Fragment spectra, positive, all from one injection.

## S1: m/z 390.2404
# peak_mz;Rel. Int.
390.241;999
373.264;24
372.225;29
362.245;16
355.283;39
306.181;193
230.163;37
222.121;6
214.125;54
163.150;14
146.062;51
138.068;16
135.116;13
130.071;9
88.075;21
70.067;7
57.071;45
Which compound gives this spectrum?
By mass alone: 135.116 C10H15+, 88.075 C4H10NO+. It comes off at 1.2 min.

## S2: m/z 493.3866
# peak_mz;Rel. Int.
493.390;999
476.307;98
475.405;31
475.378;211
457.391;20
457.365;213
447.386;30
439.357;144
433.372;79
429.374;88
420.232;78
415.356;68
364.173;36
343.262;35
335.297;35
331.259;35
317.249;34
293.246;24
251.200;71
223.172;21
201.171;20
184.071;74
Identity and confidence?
Mass differences fit 2 H2O to 457.365. Formula candidates: C30H53O5+, score 0.87. Assuming C30H53O5+: peaks explained: 475.378 C30H51O4+, 457.365 C30H49O3+, 439.357 C30H47O2+, 429.374 C29H49O2+, 415.356 C28H47O2+, 293.246 C19H33O2+, 251.200 C16H27O2+. It comes off at 1.2 min.

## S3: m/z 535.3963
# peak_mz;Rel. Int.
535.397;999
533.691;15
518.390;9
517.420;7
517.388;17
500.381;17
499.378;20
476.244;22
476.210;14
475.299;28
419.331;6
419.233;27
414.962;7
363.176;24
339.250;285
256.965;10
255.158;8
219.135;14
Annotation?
Formula candidates: C30H56NaO6+, score 0.12. It comes off at 1.2 min.

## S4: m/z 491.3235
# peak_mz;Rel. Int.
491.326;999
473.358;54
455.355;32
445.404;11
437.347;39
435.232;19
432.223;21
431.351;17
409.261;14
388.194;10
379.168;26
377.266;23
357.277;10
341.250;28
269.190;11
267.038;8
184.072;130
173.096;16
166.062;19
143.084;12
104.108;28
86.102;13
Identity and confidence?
Ion formula probably C24H48N2O6P+. This scan alone may not settle the call. It comes off at 1.2 min.

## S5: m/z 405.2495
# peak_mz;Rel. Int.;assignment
405.250;999;C21H33N4O4+ precursor
388.192;112;
387.325;22;
375.250;679;
349.097;242;
345.280;28;
332.131;56;
331.145;20;
321.190;50;C16H25N4O3+ loss of C5H8O
303.180;774;C16H23N4O2+
293.031;32;
291.193;285;
274.165;19;
240.096;23;
237.139;35;
220.110;55;
207.133;43;C8H19N2O4+
175.015;117;
57.079;45;
57.071;36;C4H9+
Annotation?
Likely formula C21H32N4O4 ([M+H]+, ion C21H33N4O4+). (p = 0.77). It comes off at 1.3 min.
Structure candidates for C21H32N4O4 [M+H]+, most likely first: 0.11 CC(C)(C)C(=O)Nc1cc(NC(=O)C(C)(C)C)c(NC(=O)C(C)(C)C)cc1N=O (in silico); 0.08 CC(C)(C)C(=O)Nc1cc(NC(=O)C(C)(C)C)c(N=O)c(NC(=O)C(C)(C)C)c1 (in silico); 0.81 not listed

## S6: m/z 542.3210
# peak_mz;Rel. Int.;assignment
542.323;999;C26H50NNaO7P+ precursor
483.249;943;C23H41NaO7P+ loss of C3H9N
439.223;20;
337.274;76;C21H37O3+
146.981;79;C2H5NaO4P+
104.107;110;C5H14NO+
Identity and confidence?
Likely formula C26H50NO7P ([M+Na]+, ion C26H50NNaO7P+). (p = 0.97). It comes off at 1.3 min.

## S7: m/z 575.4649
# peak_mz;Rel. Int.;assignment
575.467;999;C36H63O5+ precursor
557.457;225;C36H61O4+ loss of H2O
539.446;42;C36H59O3+ loss of 2 H2O
521.437;16;C36H57O2+ loss of 3 H2O
515.346;11;
463.343;13;C28H47O5+
461.359;25;C29H49O4+
447.345;10;C28H47O4+
445.370;15;C29H49O3+
425.335;9;
411.326;17;
403.353;15;
401.343;10;C27H45O2+
389.341;17;C26H45O2+
373.348;29;
305.247;10;C20H33O2+
279.231;52;C18H31O2+
185.117;14;C10H17O3+
173.131;9;
139.111;9;
121.099;10;
81.070;9;
Annotation?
Ion formula probably C36H63O5+. This scan alone may not settle the call. (p = 0.76). It comes off at 1.9 min.

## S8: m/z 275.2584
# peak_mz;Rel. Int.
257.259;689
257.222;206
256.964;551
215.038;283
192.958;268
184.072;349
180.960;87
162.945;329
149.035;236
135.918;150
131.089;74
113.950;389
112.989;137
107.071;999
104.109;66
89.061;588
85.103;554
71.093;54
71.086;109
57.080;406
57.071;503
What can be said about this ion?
By mass alone: 107.071 C4H11O3+, 71.086 C5H11+, 57.071 C4H9+. It comes off at 2.0 min.

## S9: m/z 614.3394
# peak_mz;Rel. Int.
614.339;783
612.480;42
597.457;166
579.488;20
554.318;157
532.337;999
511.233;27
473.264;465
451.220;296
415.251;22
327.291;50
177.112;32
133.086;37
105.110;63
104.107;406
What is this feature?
Mass differences fit C2H4O2 to 554.318. By mass alone: 104.107 C5H14NO+. It comes off at 2.0 min.

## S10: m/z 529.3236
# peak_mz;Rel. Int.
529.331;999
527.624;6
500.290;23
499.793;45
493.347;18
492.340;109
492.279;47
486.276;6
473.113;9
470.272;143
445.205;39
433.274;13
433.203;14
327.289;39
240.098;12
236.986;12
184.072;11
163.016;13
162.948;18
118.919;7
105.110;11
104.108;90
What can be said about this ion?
Mass differences fit HCl to 493.347. By mass alone: 104.108 C5H14NO+. It comes off at 2.0 min.

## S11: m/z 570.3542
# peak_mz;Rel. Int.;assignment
570.353;999;C28H54NNaO7P+ precursor
568.535;11;
553.432;61;
548.300;10;
540.824;22;
540.319;40;
512.364;35;
511.368;8;
511.280;395;C25H45NaO7P+ loss of C3H9N
510.356;14;
467.254;9;
371.229;17;
365.306;13;
177.112;11;
146.981;24;C2H5NaO4P+
133.085;16;
104.107;53;C5H14NO+
Annotation?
Ion formula probably C28H54NNaO7P+. (p = 0.61). It comes off at 2.1 min.

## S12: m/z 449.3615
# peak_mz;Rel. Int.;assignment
449.363;999;C28H49O4+ precursor
431.354;322;
431.280;31;
413.342;267;C28H45O2+ loss of 2 H2O
403.358;159;C27H47O2+ loss of CH2O2
395.324;30;
393.084;29;
389.354;19;
389.338;36;
389.198;62;
347.297;18;
337.027;21;
329.246;21;
315.233;17;
305.250;30;
279.229;32;
277.222;16;
269.226;12;
259.207;20;C18H27O+
187.149;10;
175.143;17;
59.061;12;
Which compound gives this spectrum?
Ion formula probably C28H49O4+. This ion alone may not settle the call. (p = 0.54). It comes off at 2.1 min.

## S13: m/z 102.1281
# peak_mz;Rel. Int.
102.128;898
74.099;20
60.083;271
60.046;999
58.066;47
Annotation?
Ion formula probably C6H16N+. It comes off at 2.1 min.

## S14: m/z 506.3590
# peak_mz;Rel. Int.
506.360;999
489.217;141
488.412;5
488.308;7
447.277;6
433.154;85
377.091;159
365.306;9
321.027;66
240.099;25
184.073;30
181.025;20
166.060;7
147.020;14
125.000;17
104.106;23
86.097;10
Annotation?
Likely formula C26H52NO6P ([M+H]+, ion C26H53NO6P+). It comes off at 2.1 min.

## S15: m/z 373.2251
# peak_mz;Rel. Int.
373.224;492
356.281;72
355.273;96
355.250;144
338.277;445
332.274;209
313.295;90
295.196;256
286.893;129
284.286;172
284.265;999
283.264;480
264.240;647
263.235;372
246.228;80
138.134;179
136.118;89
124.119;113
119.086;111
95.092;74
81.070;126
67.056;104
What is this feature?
Ion formula probably C19H33O7+. The call may need more than this one scan. It comes off at 2.3 min.

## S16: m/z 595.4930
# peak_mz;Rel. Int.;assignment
595.491;999;C36H67O6+ precursor
578.486;57;
577.562;48;
577.484;862;C36H65O5+ loss of H2O
560.492;46;
560.469;166;
559.472;564;C36H63O4+ loss of 2 H2O
541.455;68;
535.355;66;
535.308;109;
535.184;117;
477.403;45;
463.372;103;
453.177;55;
435.348;164;C27H47O4+
421.367;75;C27H49O3+
417.338;64;
405.379;91;
391.358;128;C26H47O2+
375.363;60;C26H47O+
316.199;45;
279.233;101;C18H31O2+
What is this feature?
Likely formula C36H66O6 ([M+H]+, ion C36H67O6+). (p = 0.85). It comes off at 2.3 min.

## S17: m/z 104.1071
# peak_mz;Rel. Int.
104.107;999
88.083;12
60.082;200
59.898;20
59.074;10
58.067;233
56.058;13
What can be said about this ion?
Ion formula probably C5H14NO+. This scan alone may not settle the call. It comes off at 2.3 min.

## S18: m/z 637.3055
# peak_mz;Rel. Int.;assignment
637.306;876;C33H51O8P2+ precursor
635.255;29;
581.243;999;C29H43O8P2+ loss of C4H8
525.181;389;C25H35O8P2+
469.119;111;C21H27O8P2+
393.087;159;C15H23O8P2+
337.024;140;
239.047;24;
What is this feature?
Ion formula probably C33H51O8P2+. This ion alone may not settle the call. (p = 0.75). It comes off at 2.5 min.

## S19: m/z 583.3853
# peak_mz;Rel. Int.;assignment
583.386;503;C33H51N4O5+ precursor
527.188;49;
219.174;999;C15H23O+
203.142;22;
What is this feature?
Ion formula probably C33H51N4O5+. (p = 0.57). It comes off at 2.6 min.
Structure candidates for C33H47N3O5 [M+NH4]+, most likely first: 0.46 CC(C)(C)c1cc(Cn2c(=O)[nH]c(=O)n(Cc3cc(C(C)(C)C)c(O)c(C(C)(C)C)c3)c2=O)cc(C(C)(C)C)c1O; 0.54 not listed

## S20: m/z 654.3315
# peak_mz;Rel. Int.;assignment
654.332;141;C33H54NO8P2+ precursor
637.305;999;C33H51O8P2+ loss of NH3
635.255;21;
581.243;459;C29H43O8P2+ loss of C4H11N
525.181;177;C25H35O8P2+
469.119;42;C21H27O8P2+
393.087;65;
337.025;52;
Annotation?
Tentatively CC(C)(C)c1ccc(OP2(=O)OCC3(CO2)COP(=O)(Oc2ccc(C(C)(C)C)cc2C(C)(C)C)OC3)c(C(C)(C)C)c1 (C33H50O8P2, [M+NH4]+). (p = 0.63). It comes off at 2.6 min.
Structure candidates for C33H50O8P2 [M+NH4]+, most likely first: 0.63 CC(C)(C)c1ccc(OP2(=O)OCC3(CO2)COP(=O)(Oc2ccc(C(C)(C)C)cc2C(C)(C)C)OC3)c(C(C)(C)C)c1; 0.37 not listed

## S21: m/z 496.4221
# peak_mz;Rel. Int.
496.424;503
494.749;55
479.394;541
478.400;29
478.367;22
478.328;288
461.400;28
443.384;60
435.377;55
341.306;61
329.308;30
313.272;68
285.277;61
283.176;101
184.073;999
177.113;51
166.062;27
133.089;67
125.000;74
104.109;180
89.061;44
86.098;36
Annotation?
Mass differences fit NH3 to 479.394. It comes off at 2.6 min.

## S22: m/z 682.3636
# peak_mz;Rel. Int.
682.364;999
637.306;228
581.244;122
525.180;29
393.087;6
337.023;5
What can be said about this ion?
Mass differences fit C2H7N to 637.306. Formula candidates: C31H56NO15+, score 0.33. It comes off at 2.6 min.

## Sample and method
Run details: method: QTOF positive mode; run type: pooled QC
Data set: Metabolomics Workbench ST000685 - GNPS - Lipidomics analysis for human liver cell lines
